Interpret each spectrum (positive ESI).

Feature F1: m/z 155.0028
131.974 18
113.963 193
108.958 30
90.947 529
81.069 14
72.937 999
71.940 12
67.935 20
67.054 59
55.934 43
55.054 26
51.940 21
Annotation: Likely inorganic or metal-containing ion. Confidence 0.80. Elutes at 683 s.

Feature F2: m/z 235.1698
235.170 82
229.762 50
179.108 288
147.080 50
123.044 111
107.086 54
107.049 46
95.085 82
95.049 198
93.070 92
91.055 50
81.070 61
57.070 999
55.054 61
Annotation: [M+H]+ of C15H22O2; a weak lead is 3,5-Ditert-butyl-4-hydroxybenzaldehyde, CC(C)(C)c1cc(C=O)cc(C(C)(C)C)c1O or something close to it. Confidence 0.65. Elutes at 758 s.
Structure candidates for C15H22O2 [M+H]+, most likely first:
  3,5-Ditert-butyl-4-hydroxybenzaldehyde, CC(C)(C)c1cc(C=O)cc(C(C)(C)C)c1O 39%
  3,5-Di-tert-butylsalicylaldehyde, CC(C)(C)c1cc(C=O)c(O)c(C(C)(C)C)c1 6%
  not listed 55%
Annotated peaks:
  235.170: C15H23O2+ precursor
  147.080: C10H11O+ loss of C5H12O
  123.044: C7H7O2+ loss of C8H16
  107.086: C8H11+ loss of C7H12O2
  107.049: C7H7O+ loss of C8H16O
  95.085: C7H11+ loss of C8H12O2
  95.049: C6H7O+ loss of C9H16O
  93.070: C7H9+ loss of C8H14O2
  81.070: C6H9+ loss of C9H14O2
  57.070: C4H9+ loss of C11H14O2
  55.054: C4H7+ loss of C11H16O2

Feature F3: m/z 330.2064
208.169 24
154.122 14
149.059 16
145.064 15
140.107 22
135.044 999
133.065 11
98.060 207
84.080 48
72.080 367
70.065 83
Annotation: Tentatively Piperamide-C9:1, O=C(CCCCCCC=Cc1ccc2c(c1)OCO2)N1CCCC1 (C20H27NO3, [M+H]+). Class: Benzodioxoles. Confidence 0.66. Elutes at 684 s.
Structure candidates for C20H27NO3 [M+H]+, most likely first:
  Piperamide-C9:1, O=C(CCCCCCC=Cc1ccc2c(c1)OCO2)N1CCCC1 66%
  not listed 34%
Annotated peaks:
  135.044: C8H7O2+ loss of C12H21NO
  98.060: C5H8NO+
  84.080: C5H10N+
  72.080: C4H10N+
  70.065: C4H8N+

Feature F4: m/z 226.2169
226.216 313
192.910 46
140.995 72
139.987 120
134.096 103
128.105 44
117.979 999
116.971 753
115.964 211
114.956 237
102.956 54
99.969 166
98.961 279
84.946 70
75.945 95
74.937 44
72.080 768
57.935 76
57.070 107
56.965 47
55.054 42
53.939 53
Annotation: Ion formula probably C14H28NO+. The call may need more than this one scan. Much of the strong signal is not assigned to this ion. Elutes at 714 s.

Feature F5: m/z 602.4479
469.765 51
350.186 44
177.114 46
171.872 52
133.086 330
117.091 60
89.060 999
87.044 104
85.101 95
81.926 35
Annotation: Tentatively CCCCCCCCCOCCOCCOCCOCCOCCOCCOCCOCCOCCOCCO (C29H60O11, [M+NH4]+). Class: Organooxygen compounds. Confidence 0.57. Elutes at 681 s.
Structure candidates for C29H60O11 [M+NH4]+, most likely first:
  CCCCCCCCCOCCOCCOCCOCCOCCOCCOCCOCCOCCOCCO 57%
  not listed 43%
Annotated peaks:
  133.086: C6H13O3+
  117.091: C6H13O2+
  89.060: C4H9O2+
  87.044: C4H7O2+
  85.101: C6H13+

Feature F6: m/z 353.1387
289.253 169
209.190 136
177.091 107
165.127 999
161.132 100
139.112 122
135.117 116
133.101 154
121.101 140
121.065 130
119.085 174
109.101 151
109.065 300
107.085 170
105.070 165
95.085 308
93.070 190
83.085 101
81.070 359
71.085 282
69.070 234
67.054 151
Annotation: Ion formula probably C21H21O5+. Confidence 0.53. Elutes at 753 s.
Annotated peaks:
  177.091: C11H13O2+ loss of C10H8O3
  139.112: C9H15O+
  135.117: C10H15+
  133.101: C10H13+
  121.101: C9H13+
  121.065: C8H9O+
  119.085: C9H11+
  109.101: C8H13+
  109.065: C7H9O+
  107.085: C8H11+
  105.070: C8H9+
  95.085: C7H11+
  93.070: C7H9+
  83.085: C6H11+
  81.070: C6H9+
  71.085: C5H11+
  69.070: C5H9+
  67.054: C5H7+

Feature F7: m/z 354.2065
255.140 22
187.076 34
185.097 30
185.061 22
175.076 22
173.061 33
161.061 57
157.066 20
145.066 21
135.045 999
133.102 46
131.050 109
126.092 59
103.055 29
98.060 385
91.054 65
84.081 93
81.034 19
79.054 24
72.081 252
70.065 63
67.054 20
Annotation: Ion formula probably C22H28NO3+. The call may need more than this one scan. Confidence 0.60. Elutes at 719 s.
Annotated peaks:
  135.045: C8H7O2+
  131.050: C9H7O+
  126.092: C7H12NO+
  98.060: C5H8NO+
  91.054: C7H7+
  84.081: C5H10N+
  72.081: C4H10N+
  70.065: C4H8N+

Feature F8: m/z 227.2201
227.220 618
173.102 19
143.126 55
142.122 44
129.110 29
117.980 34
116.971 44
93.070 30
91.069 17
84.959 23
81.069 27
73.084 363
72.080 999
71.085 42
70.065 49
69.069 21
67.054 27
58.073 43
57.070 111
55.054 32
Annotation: C14H28NO+; most likely C14H27NO as [M+H]+. No structure assigned. The selected precursor is its M+1 isotope peak. Confidence 0.86. Elutes at 711 s.

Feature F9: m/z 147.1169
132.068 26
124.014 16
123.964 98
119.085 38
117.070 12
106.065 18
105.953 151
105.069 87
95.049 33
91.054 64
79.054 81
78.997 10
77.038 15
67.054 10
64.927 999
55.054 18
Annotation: Composition C11H15+; not identified further. Much of the strong signal is not assigned to this ion. Elutes at 731 s.

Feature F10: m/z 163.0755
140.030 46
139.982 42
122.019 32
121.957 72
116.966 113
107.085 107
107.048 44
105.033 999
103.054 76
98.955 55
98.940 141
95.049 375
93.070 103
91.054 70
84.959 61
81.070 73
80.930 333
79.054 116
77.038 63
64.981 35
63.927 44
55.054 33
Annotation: C10H11O2+; most likely C10H10O2 as [M+H]+. No structure assigned. Confidence 0.90. Elutes at 733 s.
Structure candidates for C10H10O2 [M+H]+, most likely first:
  Allyl benzoate, C=CCOC(=O)c1ccccc1 32%
  Benzoylacetone, CC(=O)CC(=O)c1ccccc1 21%
  cyclopropyl benzoate, O=C(OC1CC1)c1ccccc1 20%
  not listed 27%
Annotated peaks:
  107.085: C8H11+ loss of C2O2
  107.048: C7H7O+ loss of C3H4O
  105.033: C7H5O+ loss of C3H6O
  103.054: C8H7+ loss of C2H4O2
  95.049: C6H7O+ loss of C4H4O
  93.070: C7H9+ loss of C3H2O2
  91.054: C7H7+ loss of C3H4O2
  81.070: C6H9+ loss of C4H2O2
  79.054: C6H7+ loss of C4H4O2
  77.038: C6H5+ loss of C4H6O2

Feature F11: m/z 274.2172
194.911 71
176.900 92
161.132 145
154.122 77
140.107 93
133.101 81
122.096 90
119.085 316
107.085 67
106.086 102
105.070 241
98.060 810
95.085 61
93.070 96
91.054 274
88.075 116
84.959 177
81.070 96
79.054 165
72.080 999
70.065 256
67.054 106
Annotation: Ranked ion formulas (unconfirmed): C18H28NO+ 0.77. Assuming C18H28NO+: fragments: 161.132 C12H17+, 154.122 C9H16NO+, 140.107 C8H14NO+, 133.101 C10H13+, 122.096 C8H12N+, 119.085 C9H11+, 107.085 C8H11+, 105.070 C8H9+, 98.060 C5H8NO+, 95.085 C7H11+, 93.070 C7H9+, 91.054 C7H7+, 88.075 C4H10NO+, 81.070 C6H9+, 79.054 C6H7+, 72.080 C4H10N+, 70.065 C4H8N+, 67.054 C5H7+. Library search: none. Elutes at 723 s.

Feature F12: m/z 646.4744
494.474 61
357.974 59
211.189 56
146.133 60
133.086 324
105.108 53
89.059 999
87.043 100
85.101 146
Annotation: Tentatively CCCCCCCCCOCCOCCOCCOCCOCCOCCOCCOCCOCCOCCOCCO (C31H64O12, [M+NH4]+). Class: Organooxygen compounds. Confidence 0.66. Elutes at 681 s.
Structure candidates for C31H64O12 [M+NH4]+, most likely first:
  CCCCCCCCCOCCOCCOCCOCCOCCOCCOCCOCCOCCOCCOCCO 66%
  not listed 34%
Annotated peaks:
  133.086: C6H13O3+
  89.059: C4H9O2+
  87.043: C4H7O2+
  85.101: C6H13+

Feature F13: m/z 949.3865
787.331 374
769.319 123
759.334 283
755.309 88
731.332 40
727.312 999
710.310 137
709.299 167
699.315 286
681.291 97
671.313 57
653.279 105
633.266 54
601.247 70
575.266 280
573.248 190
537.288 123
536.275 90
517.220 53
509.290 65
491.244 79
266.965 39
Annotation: Losses from the precursor: C6H10O5 to 787.331, C6H12O6 to 769.319. No formula scored well. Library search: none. Elutes at 733 s.

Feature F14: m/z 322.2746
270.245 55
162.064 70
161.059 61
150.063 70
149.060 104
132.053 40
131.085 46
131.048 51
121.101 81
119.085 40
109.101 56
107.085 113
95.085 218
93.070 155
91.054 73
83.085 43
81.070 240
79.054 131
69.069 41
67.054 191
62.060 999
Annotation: Tentatively the lipid NAE 18:3 (C20H35NO2, [M+H]+). Confidence 0.93. Elutes at 749 s.
Annotated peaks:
  149.060: C9H9O2+ loss of C11H27N
  131.085: C10H11+ loss of C10H25NO2
  131.048: C9H7O+ loss of C11H29NO
  121.101: C9H13+
  109.101: C8H13+
  107.085: C8H11+
  95.085: C7H11+
  93.070: C7H9+
  91.054: C7H7+
  83.085: C6H11+
  81.070: C6H9+
  79.054: C6H7+
  69.069: C5H9+
  67.054: C5H7+
  62.060: C2H8NO+

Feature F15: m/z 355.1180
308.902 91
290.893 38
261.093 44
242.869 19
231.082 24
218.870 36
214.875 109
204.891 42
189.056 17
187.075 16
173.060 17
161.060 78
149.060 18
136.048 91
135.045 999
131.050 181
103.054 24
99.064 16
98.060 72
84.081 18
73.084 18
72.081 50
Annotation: Fragments with one fitting formula: 98.060 C5H8NO+, 72.081 C4H10N+. No formula scored well. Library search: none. Elutes at 720 s.

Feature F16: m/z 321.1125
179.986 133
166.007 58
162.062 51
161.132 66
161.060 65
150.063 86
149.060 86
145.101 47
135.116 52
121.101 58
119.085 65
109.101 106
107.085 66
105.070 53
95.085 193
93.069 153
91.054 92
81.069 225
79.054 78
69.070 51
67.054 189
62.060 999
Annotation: Composition C20H17O4+; not identified further. This scan alone may not settle the call. Much of the strong signal is not assigned to this ion. Elutes at 748 s.

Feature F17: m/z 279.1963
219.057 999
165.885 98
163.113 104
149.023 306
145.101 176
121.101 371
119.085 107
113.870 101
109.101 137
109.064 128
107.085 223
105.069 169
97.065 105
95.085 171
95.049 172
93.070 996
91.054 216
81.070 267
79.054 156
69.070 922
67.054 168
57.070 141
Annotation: Ion formula probably C17H27O3+. Confidence 0.89. Elutes at 701 s.
Annotated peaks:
  145.101: C11H13+ loss of C6H14O3
  121.101: C9H13+ loss of C8H14O3
  119.085: C9H11+ loss of C8H16O3
  109.101: C8H13+ loss of C9H14O3
  109.064: C7H9O+ loss of C10H18O2
  107.085: C8H11+ loss of C9H16O3
  105.069: C8H9+ loss of C9H18O3
  97.065: C6H9O+ loss of C11H18O2
  95.085: C7H11+ loss of C10H16O3
  95.049: C6H7O+ loss of C11H20O2
  93.070: C7H9+ loss of C10H18O3
  91.054: C7H7+ loss of C10H20O3
  81.070: C6H9+ loss of C11H18O3
  79.054: C6H7+
  69.070: C5H9+
  67.054: C5H7+
  57.070: C4H9+

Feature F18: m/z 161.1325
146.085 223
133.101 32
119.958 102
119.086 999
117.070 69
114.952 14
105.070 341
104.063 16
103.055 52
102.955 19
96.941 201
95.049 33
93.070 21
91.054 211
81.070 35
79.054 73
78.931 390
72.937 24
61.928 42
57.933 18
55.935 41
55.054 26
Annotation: Ion formula probably C12H17+. Possibly formed in the source. Confidence 0.66. Elutes at 676 s.
Annotated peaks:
  119.086: C9H11+ loss of C3H6
  117.070: C9H9+ loss of C3H8
  105.070: C8H9+ loss of C4H8
  103.055: C8H7+ loss of C4H10
  91.054: C7H7+ loss of C5H10
  79.054: C6H7+ loss of C6H10

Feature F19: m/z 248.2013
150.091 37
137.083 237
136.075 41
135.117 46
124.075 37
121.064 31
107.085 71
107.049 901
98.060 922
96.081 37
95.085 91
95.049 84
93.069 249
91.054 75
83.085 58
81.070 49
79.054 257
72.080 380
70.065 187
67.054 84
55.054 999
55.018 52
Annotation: C16H26NO+; most likely C16H25NO as [M+H]+. No structure assigned. Confidence 0.96. Elutes at 711 s.
Annotated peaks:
  137.083: C8H11NO+•
  136.075: C8H10NO+ loss of C8H16
  135.117: C10H15+ loss of C6H11NO
  107.085: C8H11+ loss of C8H15NO
  107.049: C7H7O+ loss of C9H19N
  98.060: C5H8NO+ loss of C11H18
  95.085: C7H11+ loss of C9H15NO
  95.049: C6H7O+ loss of C10H19N
  93.069: C7H9+ loss of C9H17NO
  91.054: C7H7+ loss of C9H19NO
  83.085: C6H11+ loss of C10H15NO
  81.070: C6H9+ loss of C10H17NO
  79.054: C6H7+ loss of C10H19NO
  72.080: C4H10N+ loss of C12H16O
  70.065: C4H8N+ loss of C12H18O
  67.054: C5H7+ loss of C11H19NO
  55.054: C4H7+ loss of C12H19NO
  55.018: C3H3O+ loss of C13H23N

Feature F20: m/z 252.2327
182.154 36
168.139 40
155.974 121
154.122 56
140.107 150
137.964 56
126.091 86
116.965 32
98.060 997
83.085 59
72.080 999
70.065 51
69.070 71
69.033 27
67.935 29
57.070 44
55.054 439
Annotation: Tentatively the lipid FA 12:1 amide of pyrrolidine (C16H29NO, [M+H]+). Confidence 0.61. Elutes at 729 s.
Annotated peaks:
  154.122: C9H16NO+ loss of C7H14
  140.107: C8H14NO+ loss of C8H16
  126.091: C7H12NO+ loss of C9H18
  98.060: C5H8NO+ loss of C11H22
  83.085: C6H11+ loss of C10H19NO
  72.080: C4H10N+ loss of C12H20O
  70.065: C4H8N+ loss of C12H22O
  69.070: C5H9+ loss of C11H21NO
  57.070: C4H9+ loss of C12H21NO
  55.054: C4H7+ loss of C12H23NO

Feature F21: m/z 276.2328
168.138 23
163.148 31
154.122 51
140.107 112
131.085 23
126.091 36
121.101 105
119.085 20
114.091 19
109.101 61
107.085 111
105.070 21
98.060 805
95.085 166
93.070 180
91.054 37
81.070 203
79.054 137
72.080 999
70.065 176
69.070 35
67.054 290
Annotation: Tentatively the lipid FA 14:3 amide of pyrrolidine (C18H29NO, [M+H]+). Confidence 0.57. Elutes at 740 s.
Annotated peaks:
  154.122: C9H16NO+ loss of C9H14
  140.107: C8H14NO+ loss of C10H16
  121.101: C9H13+ loss of C9H17NO
  109.101: C8H13+ loss of C10H17NO
  107.085: C8H11+ loss of C10H19NO
  98.060: C5H8NO+ loss of C13H22
  95.085: C7H11+ loss of C11H19NO
  93.070: C7H9+ loss of C11H21NO
  81.070: C6H9+ loss of C12H21NO
  79.054: C6H7+ loss of C12H23NO
  72.080: C4H10N+
  70.065: C4H8N+
  67.054: C5H7+

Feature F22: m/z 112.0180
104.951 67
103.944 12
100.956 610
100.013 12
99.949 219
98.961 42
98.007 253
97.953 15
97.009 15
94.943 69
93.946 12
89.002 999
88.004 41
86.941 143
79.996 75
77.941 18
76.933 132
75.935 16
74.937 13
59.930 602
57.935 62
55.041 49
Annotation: Likely inorganic or metal-containing ion. Confidence 0.80. Elutes at 772 s.

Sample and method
Source: Piper nigrum
Run details: method: Orbitrap ID-X, LC-MS/MS
Data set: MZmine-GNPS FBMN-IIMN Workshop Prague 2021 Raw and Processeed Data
